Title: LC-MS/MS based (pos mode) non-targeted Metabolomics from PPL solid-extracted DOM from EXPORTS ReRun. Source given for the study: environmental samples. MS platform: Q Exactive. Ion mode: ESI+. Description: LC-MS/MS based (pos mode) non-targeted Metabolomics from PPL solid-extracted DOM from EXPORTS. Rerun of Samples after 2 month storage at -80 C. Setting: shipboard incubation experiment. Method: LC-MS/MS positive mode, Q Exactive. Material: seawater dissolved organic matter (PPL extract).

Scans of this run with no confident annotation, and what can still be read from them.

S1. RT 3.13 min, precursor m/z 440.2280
57.071, 11 (C4H9+); 74.097, 100 (C4H12N+); 219.179, 14; 440.222, 9
ID: Ion formula probably C22H34NO8+. Another ion of the same compound would help confirm this.

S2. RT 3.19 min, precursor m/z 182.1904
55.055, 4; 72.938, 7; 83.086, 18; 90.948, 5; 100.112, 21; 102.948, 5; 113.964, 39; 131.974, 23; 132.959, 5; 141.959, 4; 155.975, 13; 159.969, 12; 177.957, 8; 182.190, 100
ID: Ion formula probably C12H24N+.

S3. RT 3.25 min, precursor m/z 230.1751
84.081, 5 (C5H10N+ tetrahydropyridinium (piperidine type)); 95.086, 4 (C7H11+ loss of C5H13NO3); 112.112, 36 (C7H14N+ loss of C5H10O3); 114.091, 8 (C6H12NO+ loss of C6H12O2); 130.123, 46 (C7H16NO+ (piece *N1CCCCC1CCO)); 174.113, 100 (C8H16NO3+ (piece *OC(=O)N1CCCCC1CCO)); 230.175, 14 (C12H24NO3+ (precursor))
ID: [M+H]+ of C12H23NO3, probably Icaridin, CCC(C)OC(=O)N1CCCCC1CCO. Class: Piperidines.
Structure candidates for C12H23NO3 [M+H]+, most likely first: Icaridin, CCC(C)OC(=O)N1CCCCC1CCO (81%); other (19%)
